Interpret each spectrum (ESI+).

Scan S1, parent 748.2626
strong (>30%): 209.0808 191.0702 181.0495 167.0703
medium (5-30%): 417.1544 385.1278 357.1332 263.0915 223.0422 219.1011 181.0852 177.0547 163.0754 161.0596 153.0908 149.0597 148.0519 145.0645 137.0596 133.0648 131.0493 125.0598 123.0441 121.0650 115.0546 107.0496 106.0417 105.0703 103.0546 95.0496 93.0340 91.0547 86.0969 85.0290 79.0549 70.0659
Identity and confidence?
By mass alone: 145.0645 C10H9O+, 125.0598 C7H9O2+, 123.0441 C7H7O2+, 121.0650 C8H9O+, 115.0546 C9H7+, 107.0496 C7H7O+, 105.0703 C8H9+, 103.0546 C8H7+, 95.0496 C6H7O+, 93.0340 C6H5O+, 91.0547 C7H7+, 86.0969 C5H12N+. Formula candidates: C36H46NO14S+ (93% of fragment height). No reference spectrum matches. CE 27.5.

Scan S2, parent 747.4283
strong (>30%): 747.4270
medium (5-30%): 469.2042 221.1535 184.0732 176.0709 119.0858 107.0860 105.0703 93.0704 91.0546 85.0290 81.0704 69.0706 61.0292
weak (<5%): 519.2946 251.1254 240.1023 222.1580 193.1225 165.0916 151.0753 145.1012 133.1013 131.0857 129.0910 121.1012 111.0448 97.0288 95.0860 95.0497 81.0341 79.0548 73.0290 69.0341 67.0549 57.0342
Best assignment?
By mass alone: 165.0916 C10H13O2+, 145.1012 C11H13+, 133.1013 C10H13+, 131.0857 C10H11+, 129.0910 C7H13O2+, 121.1012 C9H13+, 119.0858 C9H11+, 107.0860 C8H11+, 105.0703 C8H9+, 97.0288 C5H5O2+, 95.0860 C7H11+, 95.0497 C6H7O+, 93.0704 C7H9+, 91.0546 C7H7+, 85.0290 C4H5O2+, 81.0704 C6H9+, 81.0341 C5H5O+, 79.0548 C6H7+. Possible markers: 91.0546 (benzyl or tropylium). Formula: undetermined. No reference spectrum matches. CE 27.5.

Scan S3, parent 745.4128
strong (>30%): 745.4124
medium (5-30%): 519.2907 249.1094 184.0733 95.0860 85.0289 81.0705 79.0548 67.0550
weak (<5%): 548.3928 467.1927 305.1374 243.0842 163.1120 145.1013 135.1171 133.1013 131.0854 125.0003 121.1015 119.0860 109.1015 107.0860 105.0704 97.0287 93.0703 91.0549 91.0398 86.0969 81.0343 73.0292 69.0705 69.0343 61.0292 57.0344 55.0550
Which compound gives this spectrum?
By mass alone: 163.1120 C11H15O+, 145.1013 C11H13+, 135.1171 C10H15+, 133.1013 C10H13+, 131.0854 C10H11+, 121.1015 C9H13+, 119.0860 C9H11+, 109.1015 C8H13+, 107.0860 C8H11+, 105.0704 C8H9+, 97.0287 C5H5O2+, 95.0860 C7H11+, 93.0703 C7H9+, 86.0969 C5H12N+, 85.0289 C4H5O2+, 79.0548 C6H7+. Formula: undetermined. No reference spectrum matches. CE 27.5.

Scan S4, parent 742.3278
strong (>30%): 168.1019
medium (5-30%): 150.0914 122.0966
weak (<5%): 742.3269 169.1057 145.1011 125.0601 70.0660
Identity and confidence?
Formula candidates: C35H52NO16+ (90% of fragment height). If right, neutral C35H48O16, [M+NH4]+. If C35H52NO16+: fragment formulas: 168.1019 C9H14NO2+, 150.0914 C9H12NO+. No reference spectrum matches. CE 27.5.

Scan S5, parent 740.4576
strong (>30%): 543.3680 [C33H51O6+] 335.2578 [C21H35O3+] 283.1538 [C15H23O5+] 227.1277 [C12H19O4+] 163.1117 [C11H15O+] 135.1168 [C10H15+] 107.0858 [C8H11+] 95.0860 [C7H11+] 93.0704 [C7H9+] 81.0705 [C6H9+] 79.0549 [C6H7+] 67.0550 [C5H7+]
medium (5-30%): 599.5013 544.3708 261.2212 [C18H29O+] 181.1224 [C11H17O2+] 145.1011 [C11H13+] 133.1013 [C10H13+] 121.1014 [C9H13+] 119.0857 [C9H11+] 117.0701 [C9H9+] 109.1014 [C8H13+] 107.0496 [C7H7O+] 105.0702 [C8H9+] 95.0496 [C6H7O+] 91.0548 [C7H7+] 83.0862 [C6H11+] 69.0707 [C5H9+] 57.0343 [C3H5O+] 55.0551 [C4H7+]
weak (<5%): 336.2618 147.1167 121.0647 [C8H9O+] 97.0652 97.0290 83.0496
What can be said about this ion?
Ion formula probably C39H66NO12+. (p = 0.64). CE 27.5.

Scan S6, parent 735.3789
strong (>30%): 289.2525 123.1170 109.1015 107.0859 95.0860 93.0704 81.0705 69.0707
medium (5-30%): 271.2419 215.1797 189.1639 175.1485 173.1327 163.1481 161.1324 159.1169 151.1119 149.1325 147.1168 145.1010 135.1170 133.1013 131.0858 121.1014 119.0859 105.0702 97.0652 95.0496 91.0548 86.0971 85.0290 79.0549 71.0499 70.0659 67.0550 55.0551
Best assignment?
By mass alone: 173.1327 C13H17+, 163.1481 C12H19+, 161.1324 C12H17+, 159.1169 C12H15+, 151.1119 C10H15O+, 149.1325 C11H17+, 147.1168 C11H15+, 145.1010 C11H13+, 135.1170 C10H15+, 133.1013 C10H13+, 131.0858 C10H11+, 123.1170 C9H15+, 121.1014 C9H13+, 119.0859 C9H11+, 109.1015 C8H13+, 107.0859 C8H11+, 105.0702 C8H9+, 97.0652 C6H9O+, 95.0860 C7H11+, 95.0496 C6H7O+, 93.0704 C7H9+, 91.0548 C7H7+, 85.0290 C4H5O2+. Formula: undetermined. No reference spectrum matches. CE 27.5.

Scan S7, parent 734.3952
strong (>30%): 271.2420 [C20H31+] 161.1324 [C12H17+] 149.1324 [C11H17+] 147.1168 [C11H15+] 127.0391 [C6H7O3+] 121.1013 [C9H13+] 119.0858 [C9H11+] 109.1015 [C8H13+] 107.0859 [C8H11+] 105.0703 [C8H9+] 95.0860 [C7H11+] 93.0704 [C7H9+] 85.0290 [C4H5O2+] 81.0705 [C6H9+] 67.0550 [C5H7+]
medium (5-30%): 215.1795 [C16H23+] 201.1637 [C15H21+] 177.1637 [C13H21+] 175.1480 [C13H19+] 163.1481 [C12H19+] 159.1169 [C12H15+] 145.1012 [C11H13+] 145.0496 [C6H9O4+] 135.1169 [C10H15+] 133.1012 [C10H13+] 123.1171 [C9H15+] 109.0288 [C6H5O2+] 105.0187 [C3H5O4+] 97.0288 [C5H5O2+] 91.0547 [C7H7+] 87.0082 [C3H3O3+] 81.0342 [C5H5O+] 79.0549 [C6H7+] 69.0706 [C5H9+] 69.0342 [C4H5O+] 55.0551 [C4H7+]
Which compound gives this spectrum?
[M+NH4]+ of C35H56O15; a weak lead is Lyciumoside IX, C=CC(C)(CCC=C(C)CCC=C(C)CCC=C(C)COC1OC(CO)C(O)C(O)C1O)OC1OC(COC(=O)CC(=O)O)C(O)C(O)C1O or something close to it. (p = 0.51). CE 27.5.
Candidates for C35H56O15 [M+NH4]+, with the chance of each: 0.11 Lyciumoside IX, C=CC(C)(CCC=C(C)CCC=C(C)CCC=C(C)COC1OC(CO)C(O)C(O)C1O)OC1OC(COC(=O)CC(=O)O)C(O)C(O)C1O; 0.89 none of these

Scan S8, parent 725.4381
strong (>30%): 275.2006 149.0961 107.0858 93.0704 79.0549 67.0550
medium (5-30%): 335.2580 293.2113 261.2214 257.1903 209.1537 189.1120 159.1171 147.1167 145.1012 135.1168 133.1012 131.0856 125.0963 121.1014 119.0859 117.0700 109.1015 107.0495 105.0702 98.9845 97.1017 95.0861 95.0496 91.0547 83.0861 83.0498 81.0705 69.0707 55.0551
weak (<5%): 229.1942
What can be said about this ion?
By mass alone: 159.1171 C12H15+, 149.0961 C10H13O+, 147.1167 C11H15+, 145.1012 C11H13+, 135.1168 C10H15+, 133.1012 C10H13+, 131.0856 C10H11+, 125.0963 C8H13O+, 121.1014 C9H13+, 119.0859 C9H11+, 117.0700 C9H9+, 109.1015 C8H13+, 107.0858 C8H11+, 107.0495 C7H7O+, 105.0702 C8H9+, 97.1017 C7H13+, 95.0861 C7H11+, 95.0496 C6H7O+, 93.0704 C7H9+, 91.0547 C7H7+. Possible markers: 91.0547 (benzyl or tropylium). Formula: undetermined. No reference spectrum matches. CE 27.5.

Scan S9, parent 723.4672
strong (>30%): 503.3722 [C31H51O5+] 95.0861 [C7H11+] 93.0704 [C7H9+] 91.0546 [C7H7+] 81.0705 [C6H9+] 79.0549 [C6H7+] 67.0551 [C5H7+]
medium (5-30%): 723.4587 561.4153 [C34H57O6+] 529.3865 505.3922 335.2573 187.1329 [C10H19O3+] 173.0446 [C7H9O5+] 151.1120 [C10H15O+] 149.1326 [C11H17+] 145.1014 [C11H13+] 135.1169 [C10H15+] 133.1017 [C10H13+] 131.0858 [C10H11+] 129.0548 [C6H9O3+] 123.1169 [C9H15+] 121.1014 [C9H13+] 119.0860 [C9H11+] 117.0701 [C9H9+] 109.1016 [C8H13+] 107.0857 [C8H11+] 105.0702 [C8H9+] 97.0652 [C6H9O+] 83.0497 [C5H7O+] 81.0343 [C5H5O+] 71.0499 [C4H7O+] 71.0212 69.0707 [C5H9+] 69.0342 [C4H5O+] 55.0551 [C4H7+]
Which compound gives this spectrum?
Ion formula probably C40H67O11+. (p = 0.56). CE 27.5.

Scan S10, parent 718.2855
strong (>30%): 201.0542 [C12H9O3+] 177.0546 [C10H9O3+] 145.0284 [C9H5O2+] 137.0597 [C8H9O2+] 121.0650 [C8H9O+]
medium (5-30%): 670.2633 388.1512 [C21H24O7+•] 387.1434 [C21H23O7+] 356.1498 [C20H22NO5+] 355.1177 [C20H19O6+] 353.1025 [C20H17O6+] 339.1223 [C20H19O5+] 337.1068 [C20H17O5+] 316.1545 [C18H22NO4+] 299.1268 219.0647 [C12H11O4+] 183.0653 [C9H11O4+] 179.0705 [C10H11O3+] 175.0751 [C11H11O2+] 175.0389 [C10H7O3+] 167.0704 [C9H11O3+] 163.0389 [C9H7O3+] 161.0599 [C10H9O2+] 151.0754 [C9H11O2+] 149.0596 [C9H9O2+] 147.0440 [C9H7O2+] 135.0443 [C8H7O2+] 123.0442 [C7H7O2+] 119.0495 [C8H7O+] 117.0337 [C8H5O+] 107.0496 [C7H7O+] 103.0547 [C8H7+] 95.0498 [C6H7O+] 91.0548 [C7H7+] 89.0391 [C7H5+] 70.0659
Identity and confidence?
Ion formula probably C39H44NO12+. (p = 0.58). CE 27.5.

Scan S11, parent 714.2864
strong (>30%): 682.2601 [C34H40N3O12+ (loss of CH4O)] 488.1815 [C27H26N3O6+] 367.1287 [C20H19N2O5+] 339.1339 [C19H19N2O4+]
medium (5-30%): 650.2335 [C33H36N3O11+ (loss of C2H8O2)] 520.2081 [C28H30N3O7+] 506.1924 [C27H28N3O7+] 355.1285 [C19H19N2O5+] 354.1208 353.1131 [C19H17N2O5+] 335.1026 [C19H15N2O4+] 327.1337 [C18H19N2O4+] 311.1031 [C17H15N2O4+] 307.1084 [C18H15N2O3+] 293.1294 [C18H17N2O2+] 293.0926 [C17H13N2O3+] 289.0970 [C18H13N2O2+] 283.1082 [C16H15N2O3+] 279.1137 [C17H15N2O2+] 278.1054 267.1122 [C16H15N2O2+] 265.0971 [C16H13N2O2+] 263.1175 [C17H15N2O+] 261.1017 [C17H13N2O+] 253.0974 [C15H13N2O2+] 251.1179 [C16H15N2O+] 249.1019 [C16H13N2O+] 237.1020 [C15H13N2O+] 166.0863 [C9H12NO2+] 150.0913 [C9H12NO+] 138.0914 [C8H12NO+] 136.0757 [C8H10NO+] 122.0603 [C7H8NO+] 120.0810 [C8H10N+] 108.0812 [C7H10N+] 70.0659 [C4H8N+]
Identity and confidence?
Ion C35H44N3O13+, likely [M+H]+ of C35H43N3O13; structure open. (p = 0.81). CE 27.5.

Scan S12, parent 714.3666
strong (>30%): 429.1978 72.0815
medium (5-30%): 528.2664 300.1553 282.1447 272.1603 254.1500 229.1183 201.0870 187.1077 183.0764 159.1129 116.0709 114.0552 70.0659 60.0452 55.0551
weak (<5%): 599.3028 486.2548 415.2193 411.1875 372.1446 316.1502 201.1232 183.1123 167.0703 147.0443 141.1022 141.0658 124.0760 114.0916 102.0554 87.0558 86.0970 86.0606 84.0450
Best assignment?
By mass alone: 159.1129 C7H15N2O2+, 116.0709 C5H10NO2+, 114.0552 C5H8NO2+. Formula: undetermined. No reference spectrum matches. CE 27.5.

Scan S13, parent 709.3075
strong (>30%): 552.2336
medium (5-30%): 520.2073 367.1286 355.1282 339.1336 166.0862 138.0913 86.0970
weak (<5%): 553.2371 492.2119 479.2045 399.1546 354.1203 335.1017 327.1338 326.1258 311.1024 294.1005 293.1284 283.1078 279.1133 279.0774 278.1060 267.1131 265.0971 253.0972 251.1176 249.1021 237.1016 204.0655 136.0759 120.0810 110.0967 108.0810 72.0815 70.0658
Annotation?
By mass alone: 138.0913 C8H12NO+, 86.0970 C5H12N+. Formula: undetermined. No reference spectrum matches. CE 27.5.

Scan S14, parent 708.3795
strong (>30%): 349.2372 [C21H33O4+] 275.2005 [C18H27O2+]
medium (5-30%): 493.2791 283.1543 [C15H23O5+] 159.1165 [C12H15+] 147.1173 [C11H15+] 145.1008 [C11H13+] 135.1172 [C10H15+] 133.1014 [C10H13+] 131.0856 [C10H11+] 121.1012 [C9H13+] 121.0649 [C8H9O+] 119.0858 [C9H11+] 109.1015 [C8H13+] 109.0653 [C7H9O+] 107.0857 [C8H11+] 107.0495 [C7H7O+] 105.0703 [C8H9+] 95.0860 [C7H11+] 95.0497 [C6H7O+] 93.0704 [C7H9+] 91.0547 [C7H7+] 85.0291 [C4H5O2+] 83.0499 [C5H7O+] 81.0705 [C6H9+] 81.0342 [C5H5O+] 79.0549 [C6H7+] 69.0707 [C5H9+] 67.0551 [C5H7+] 55.0550 [C4H7+]
weak (<5%): 511.2904 [C27H43O9+] 350.2401 257.1907 [C18H25O+] 173.1326 [C13H17+] 149.0963 [C10H13O+] 83.0862 [C6H11+]
What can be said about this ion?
[M+NH4]+ of C33H54O15; a weak lead is CCC=CCC1C(=O)C=CC1CCCCCCCC(=O)OC(CO)COC1OC(COC2OC(CO)C(O)C(O)C2O)C(O)C(O)C1O or something close to it. (p = 0.50). CE 27.5.
Candidates for C33H54O15 [M+NH4]+, with the chance of each: 0.05 CCC=CCC1C(=O)C=CC1CCCCCCCC(=O)OC(CO)COC1OC(COC2OC(CO)C(O)C(O)C2O)C(O)C(O)C1O; 0.05 CCC=CCC1C(=O)C=CC1CCCCCCCC(=O)OCC(O)COC1OC(COC2OC(CO)C(O)C(O)C2O)C(O)C(O)C1O (in silico); 0.90 none of these

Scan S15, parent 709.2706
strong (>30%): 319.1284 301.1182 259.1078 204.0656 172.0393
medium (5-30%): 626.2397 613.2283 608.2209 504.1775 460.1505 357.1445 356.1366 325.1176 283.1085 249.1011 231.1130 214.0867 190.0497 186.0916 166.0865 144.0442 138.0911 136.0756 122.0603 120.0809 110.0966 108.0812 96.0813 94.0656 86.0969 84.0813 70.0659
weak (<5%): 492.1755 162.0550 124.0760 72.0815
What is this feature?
By mass alone: 166.0865 C9H12NO2+, 144.0442 C9H6NO+, 138.0911 C8H12NO+, 136.0756 C8H10NO+, 122.0603 C7H8NO+, 120.0809 C8H10N+, 110.0966 C7H12N+, 108.0812 C7H10N+, 96.0813 C6H10N+, 94.0656 C6H8N+, 86.0969 C5H12N+, 84.0813 C5H10N+. Formula: undetermined. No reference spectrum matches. CE 27.5.

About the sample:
Organism listed for the study: Portulaca oleracea
Acquired on: Q Exactive
Study: Reference metabolome of Portulaca oleracea, several tissues, redundant spectra removed
